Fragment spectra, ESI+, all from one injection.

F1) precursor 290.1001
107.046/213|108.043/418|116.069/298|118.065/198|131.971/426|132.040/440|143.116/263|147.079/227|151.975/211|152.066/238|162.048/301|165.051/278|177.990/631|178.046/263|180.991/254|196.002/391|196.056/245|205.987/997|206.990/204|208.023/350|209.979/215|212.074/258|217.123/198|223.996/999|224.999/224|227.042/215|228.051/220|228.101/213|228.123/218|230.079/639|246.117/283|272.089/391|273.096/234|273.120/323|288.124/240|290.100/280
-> Ion formula probably C15H16NO5+. This scan alone may not settle the call. Much of the strong signal is not assigned to this ion. Eluted at 2.3 min.

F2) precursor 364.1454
120.079/169 <C8H10N+>|129.099/208|136.038/161 <C7H6NO2+>|150.053/155 <C8H8NO2+>|151.075/143 <C9H11O2+>|159.089/157|163.042/151|165.045/143|167.083/137 <C8H11N2O2+>|168.063/142|178.048/293|181.047/150|196.056/146 <C13H7FN+>|200.112/149|201.119/141|207.080/126|213.087/127|216.083/139 <C13H11FNO+>|238.106/119|241.083/126|242.087/200|246.079/135|256.105/999 <C14H14N3O2+>|257.113/124|260.118/153|265.163/118|273.114/164|277.158/134|310.122/128 <C19H17FNO2+ (loss of C2H2N2)>|328.129/155|344.111/177|345.049/158|346.137/759 <C21H17FN3O+ (loss of H2O)>|347.136/134|362.201/205|364.150/196
-> Ion formula probably C21H19FN3O2+. Confidence 0.59. Eluted at 2.3 min.

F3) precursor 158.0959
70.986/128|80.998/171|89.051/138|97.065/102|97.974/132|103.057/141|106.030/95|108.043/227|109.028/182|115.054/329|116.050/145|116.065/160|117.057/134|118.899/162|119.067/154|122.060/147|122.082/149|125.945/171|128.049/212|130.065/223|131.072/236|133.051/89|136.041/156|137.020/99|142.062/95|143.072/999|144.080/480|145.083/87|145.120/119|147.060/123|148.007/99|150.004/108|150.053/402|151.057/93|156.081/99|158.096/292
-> C11H12N+; most likely C11H11N as [M+H]+. No structure assigned. Eluted at 2.3 min.

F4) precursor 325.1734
107.050/230 <C7H7O+>|109.074/264 <C6H9N2+>|110.070/279|116.071/176 <C5H10NO2+>|118.064/176 <C8H8N+>|123.043/200 <C7H7O2+>|130.047/434|135.091/222 <C8H11N2+>|136.037/220|148.036/200|155.073/182|164.074/184|165.101/295 <C9H13N2O+>|166.051/313|167.049/200 <C12H7O+>|178.049/321 <C9H8NO3+>|179.115/168|180.063/240|189.103/192 <C11H13N2O+>|200.093/184 <C9H14NO4+>|207.112/999 <C11H15N2O2+>|207.142/256|208.116/347|210.110/180 <C11H16NO3+>|214.088/172 <C13H12NO2+>|218.033/184|220.118/184 <C9H18NO5+>|226.123/242 <C15H16NO+ (loss of CH9NO4)>|261.086/196|265.090/186|268.121/194|278.138/178 <C15H20NO4+ (loss of CH5NO)>|308.166/178|310.098/188|323.189/248|325.175/690 <C16H25N2O5+ (precursor)>
-> Ion formula probably C16H25N2O5+. This scan alone may not settle the call. Confidence 0.50. Eluted at 2.3 min.

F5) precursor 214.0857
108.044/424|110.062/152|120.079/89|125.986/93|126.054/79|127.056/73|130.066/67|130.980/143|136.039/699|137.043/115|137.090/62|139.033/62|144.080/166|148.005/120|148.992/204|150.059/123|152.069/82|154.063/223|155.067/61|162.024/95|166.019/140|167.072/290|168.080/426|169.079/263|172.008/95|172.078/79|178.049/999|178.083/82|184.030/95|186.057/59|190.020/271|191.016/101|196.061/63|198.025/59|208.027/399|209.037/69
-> Composition C13H12NO2+; not identified further. This scan alone may not settle the call. Much of the strong signal is not assigned to this ion. Eluted at 2.4 min.

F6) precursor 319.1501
108.045/160 <C6H6NO+>|110.071/323 <C5H8N3+>|126.068/160|140.078/159|150.053/277|159.113/934 <C7H15N2O2+>|160.044/153|160.109/292|161.104/182 <C5H13N4O2+>|166.056/147|168.079/228|173.129/399|174.129/224|190.014/193|201.098/199 <C7H13N4O3+>|202.090/144|209.029/166|212.069/157|226.038/217|229.101/251 <C7H13N6O3+ (loss of C7H6)>|231.076/153 <C12H11N2O3+ (loss of C2H8N4)>|242.096/173|257.101/219 <C13H13N4O2+ (loss of CH6N2O)>|259.117/227 <C13H15N4O2+ (loss of CH4N2O)>|260.109/178|275.151/146|277.128/999 <C13H17N4O3+ (loss of CH2N2)>|278.131/167|281.052/309|282.061/221|284.115/381 <C14H14N5O2+ (loss of H2O + NH3)>|299.068/212|301.177/170|302.083/231|302.123/308 <C14H16N5O3+ (loss of NH3)>|319.151/209 <C14H19N6O3+ (precursor)>
-> Ion formula probably C14H19N6O3+. This scan alone may not settle the call. Confidence 0.71. Eluted at 2.4 min.

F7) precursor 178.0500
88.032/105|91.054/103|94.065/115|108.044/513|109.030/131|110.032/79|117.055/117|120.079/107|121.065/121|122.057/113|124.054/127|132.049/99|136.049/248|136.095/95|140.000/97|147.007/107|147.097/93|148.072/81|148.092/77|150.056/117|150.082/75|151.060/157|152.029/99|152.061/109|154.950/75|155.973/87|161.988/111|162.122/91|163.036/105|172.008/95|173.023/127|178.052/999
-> Losses from the precursor: CO to 150.056, CH5N to 147.007. No confident formula. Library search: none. Eluted at 2.5 min.

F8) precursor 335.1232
128.109/158|129.102/188 <C6H13N2O+>|136.039/247 <C7H6NO2+>|136.076/319 <C8H10NO+>|153.058/117|164.069/208 <C9H10NO2+>|178.053/205|181.051/147|182.082/116 <C9H12NO3+>|183.091/160 <C12H11N2+>|196.004/188|199.071/114 <C8H11N2O4+>|204.099/175|205.990/263|206.994/157|208.106/116|224.003/502|225.001/200|226.003/126|234.120/242|246.056/130|254.083/146 <C15H12NO3+ (loss of CH7NO3)>|256.102/156|258.133/141|267.993/115|271.106/137 <C15H15N2O3+ (loss of CH2O2 + H2O)>|273.123/117 <C15H17N2O3+ (loss of CH2O3)>|287.144/114|299.100/340 <C16H15N2O4+ (loss of 2 H2O)>|300.087/557 <C16H14NO5+ (loss of H2O + NH3)>|301.095/173|315.170/118|316.126/317|317.113/999 <C16H17N2O5+ (loss of H2O)>|318.116/513|335.124/380 <C16H19N2O6+ (precursor)>
-> Ion formula probably C16H19N2O6+. This scan alone may not settle the call. Confidence 0.84. Eluted at 2.5 min.

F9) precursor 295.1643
95.079/48|97.076/84 <C5H9N2+>|101.057/61|120.082/67 <C8H10N+>|129.100/48 <C6H13N2O+>|131.070/59 <C6H11O3+>|132.064/78 <C5H10NO3+>|133.076/239 <C8H9N2+>|134.078/63|135.031/86|135.063/63 <C5H11O4+>|136.034/55|136.075/179 <C8H10NO+>|146.064/108|161.066/50|162.055/51 <C9H8NO2+>|172.117/76|176.057/57|177.104/80 <C10H13N2O+>|179.120/63|182.077/66|188.072/57|195.112/917 <C10H15N2O2+>|196.114/110|197.126/122 <C10H17N2O2+ (loss of C5H6O2)>|202.079/57|208.095/55 <C11H14NO3+ (loss of C4H9NO)>|208.983/85|218.041/49|231.093/60|247.143/54 <C14H19N2O2+ (loss of CH4O2)>|248.068/49|251.139/78 <C13H19N2O3+ (loss of C2H4O)>|293.154/102|293.189/49|295.165/999 <C15H23N2O4+ (precursor)>
-> Likely H-Tyr-Leu-OH, CC(C)CC(NC(=O)C(N)Cc1ccc(O)cc1)C(=O)O or a close isomer (C15H22N2O4, [M+H]+). This scan alone may not settle the call. Confidence 0.82. Eluted at 2.5 min.

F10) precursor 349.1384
108.050/130|130.063/144 <C9H8N+>|136.038/166 <C7H6NO2+>|149.041/120|152.078/123|154.048/202 <C7H8NO3+>|178.049/569 <C9H8NO3+>|182.082/150 <C9H12NO3+>|196.058/324 <C9H10NO4+>|196.096/146 <C10H14NO3+>|197.071/150 <C12H9N2O+>|198.105/122|211.088/250 <C13H11N2O+>|215.083/180 <C12H11N2O2+>|222.079/125|226.110/204|227.118/231 <C14H15N2O+>|239.080/161 <C14H11N2O2+>|242.105/119|243.077/161 <C13H11N2O3+>|251.151/118|253.093/271|258.093/120|259.098/129 <C15H15O4+ (loss of C2H6N2O2)>|271.102/221|281.091/233 <C16H13N2O3+ (loss of CH8O3)>|286.104/153 <C16H16NO4+ (loss of CH5NO2)>|299.100/709 <C16H15N2O4+ (loss of CH6O2)>|300.107/325|301.109/156|303.139/161|317.111/206 <C16H17N2O5+ (loss of CH4O)>|331.129/999 <C17H19N2O5+ (loss of H2O)>|332.127/218|333.113/129|349.138/525 <C17H21N2O6+ (precursor)>
-> C17H21N2O6+; most likely C17H20N2O6 as [M+H]+. No structure assigned. Confidence 0.79. Eluted at 2.5 min.
Candidates for C17H20N2O6 [M+H]+, with the chance of each: COC(=O)C1=C(Nc2c(C)cc(C)cc2C(=O)O)C(=O)N(CCO)C1 (0.05); COc1cc2c(cc1OC)CN1C(=O)N(CCCC(=O)O)C(=O)C1C2 (0.04); COC(=O)C1=C(Nc2c(C(=O)O)ccc(C)c2C)C(=O)N(CCO)C1 (0.04); none of these (0.87)

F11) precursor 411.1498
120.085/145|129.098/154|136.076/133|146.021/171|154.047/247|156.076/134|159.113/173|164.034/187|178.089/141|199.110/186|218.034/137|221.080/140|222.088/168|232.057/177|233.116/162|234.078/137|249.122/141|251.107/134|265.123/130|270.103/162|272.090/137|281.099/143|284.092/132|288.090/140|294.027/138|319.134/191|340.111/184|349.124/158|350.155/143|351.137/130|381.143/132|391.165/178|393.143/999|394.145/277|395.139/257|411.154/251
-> Tentative formulas, best first: C20H22F3N2O4+, score 0.83; C17H23N4O8+, score 0.14. Top candidate: [M+H]+ of C20H21F3N2O4. If C20H22F3N2O4+: main product ions: 393.143 C20H20F3N2O3+, 381.143 C19H20F3N2O3+, 351.137 C19H21F2O4+, 350.155 C19H22F2NO3+, 349.124 C19H19F2O4+, 319.134 C18H20FO4+, 284.092 C16H14NO4+, 159.113 C7H15N2O2+. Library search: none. Eluted at 2.6 min.

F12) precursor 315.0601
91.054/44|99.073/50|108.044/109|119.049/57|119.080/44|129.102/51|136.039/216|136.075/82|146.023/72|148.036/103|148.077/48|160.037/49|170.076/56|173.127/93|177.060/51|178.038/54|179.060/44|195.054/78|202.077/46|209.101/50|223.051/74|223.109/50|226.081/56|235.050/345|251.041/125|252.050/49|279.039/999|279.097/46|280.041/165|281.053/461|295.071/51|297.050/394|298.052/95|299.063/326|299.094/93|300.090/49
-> Losses from the precursor: H2O to 297.050, 2 H2O to 279.039, CH2O2 + H2O to 251.041. Tentative formulas, best first: C15H11N2O6+, score 0.54; C16H12FN2O2S+, score 0.30; C13H10F3N2O4+, score 0.13. Top candidate: [M+H]+ of C15H10N2O6. If C15H11N2O6+: main product ions: 297.050 C15H9N2O5+, 223.051 C13H7N2O2+, 195.054 C12H7N2O+, 179.060 C12H7N2+, 136.039 C7H6NO2+, 119.049 C8H7O+, 108.044 C6H6NO+, 91.054 C7H7+. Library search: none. Eluted at 2.6 min.

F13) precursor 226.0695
103.059/46|104.050/46 <C7H6N+>|107.036/84|109.077/47|118.068/48|120.044/442 <C7H6NO+>|120.085/61|124.075/46 <C7H10NO+>|126.053/67 <C6H8NO2+>|135.031/297|135.086/48|136.039/79 <C7H6NO2+ (loss of C3H6O3)>|145.080/51|146.098/50|147.092/70|148.039/999 <C8H6NO2+ (loss of C2H6O3)>|149.043/118|161.108/202|166.049/332 <C8H8NO3+ (loss of C2H4O2)>|167.055/92|171.060/48|173.057/51|176.201/46|177.105/58|179.073/51|179.115/121|180.063/61|183.074/55|189.995/81|197.077/49|200.003/46|203.062/55|204.088/52|208.004/68|209.070/48|217.081/55
-> C10H12NO5+; most likely C10H11NO5 as [M+H]+. No structure assigned. Confidence 0.76. Eluted at 2.6 min.

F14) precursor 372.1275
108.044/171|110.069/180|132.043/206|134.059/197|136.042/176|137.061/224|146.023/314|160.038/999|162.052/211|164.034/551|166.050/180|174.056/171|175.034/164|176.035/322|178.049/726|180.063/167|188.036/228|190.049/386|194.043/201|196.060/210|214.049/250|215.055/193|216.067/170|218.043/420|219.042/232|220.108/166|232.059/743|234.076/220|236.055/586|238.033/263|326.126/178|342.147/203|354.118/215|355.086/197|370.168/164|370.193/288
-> Losses from the precursor: H2O to 354.118. Tentative formulas, best first: C20H22NO4S+, score 0.61. Top candidate: [M+H]+ of C20H21NO4S. If C20H22NO4S+: main product ions: 354.118 C20H20NO3S+, 238.033 C14H8NOS+, 236.055 C15H10NS+, 232.059 C12H10NO4+, 218.043 C11H8NO4+, 214.049 C12H8NO3+, 196.060 C9H10NO4+, 194.043 C9H8NO4+, 190.049 C10H8NO3+, 178.049 C9H8NO3+, 176.035 C9H6NO3+, 174.056 C10H8NO2+, 166.050 C8H8NO3+, 164.034 C8H6NO3+, 160.038 C9H6NO2+, 137.061 C5H13O2S+, 136.042 C4H10NO2S+, 134.059 C8H8NO+, 132.043 C8H6NO+, 108.044 C6H6NO+. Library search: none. Eluted at 2.6 min.

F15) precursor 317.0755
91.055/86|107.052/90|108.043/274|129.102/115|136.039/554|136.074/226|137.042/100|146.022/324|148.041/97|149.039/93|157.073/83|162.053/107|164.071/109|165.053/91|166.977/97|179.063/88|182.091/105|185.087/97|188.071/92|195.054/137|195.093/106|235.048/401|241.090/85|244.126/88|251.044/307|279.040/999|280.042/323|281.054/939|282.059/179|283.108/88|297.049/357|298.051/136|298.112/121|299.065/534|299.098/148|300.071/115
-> Losses from the precursor: H2O to 299.065, 2 H2O to 281.054. Tentative formulas, best first: C15H13N2O6+, score 0.72. Top candidate: [M+H]+ of C15H12N2O6. If C15H13N2O6+: peaks explained: 299.065 C15H11N2O5+, 281.054 C15H9N2O4+, 195.093 C13H11N2+, 195.054 C12H7N2O+, 188.071 C11H10NO2+, 165.053 C9H9O3+, 164.071 C9H10NO2+, 162.053 C9H8NO2+, 136.039 C7H6NO2+, 108.043 C6H6NO+, 91.055 C7H7+. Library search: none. Eluted at 2.7 min.

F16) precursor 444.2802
116.071/190 <C5H10NO2+>|118.085/213 <C5H12NO2+>|129.064/244|129.104/322 <C6H13N2O+>|136.075/286 <C8H10NO+>|143.116/297|148.094/194|157.095/240|159.087/258 <C5H11N4O2+>|162.056/195 <C9H8NO2+>|166.052/228|171.148/999 <C9H19N2O+>|175.107/592 <C7H15N2O3+>|183.045/185 <C12H7O2+>|183.113/226 <C9H15N2O2+>|187.069/201|187.105/283|188.105/206|190.124/197 <C12H16NO+>|199.143/357 <C10H19N2O2+>|201.108/295|214.047/208|215.144/220 <C15H19O+>|216.099/188|219.107/203 <C7H15N4O4+>|226.113/258 <C5H16N5O5+>|232.058/293|246.143/434 <C10H20N3O4+>|266.144/187 <C8H20N5O5+>|273.121/249 <C10H17N4O5+>|297.163/208|378.131/210|398.124/192|409.101/745|427.117/453|442.167/213
-> C20H38N5O6+; most likely C20H37N5O6 as [M+H]+. No structure assigned. This scan alone may not settle the call. Confidence 0.87. Eluted at 2.7 min.
Candidates for C20H37N5O6 [M+H]+, with the chance of each: CC(NC(=O)C(NC(=O)C(N)C(C)C)C(C)C)C(=O)NCC(=O)NC(C(=O)O)C(C)C (in silico) (0.15); none of these (0.85)

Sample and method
Source: Homo sapiens
Mass spectrometer: maXis
Study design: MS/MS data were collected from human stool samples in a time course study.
Material: stool
Method: maXis instrument, MS/MS
Title: Human Stool Study from Human Stool
MassIVE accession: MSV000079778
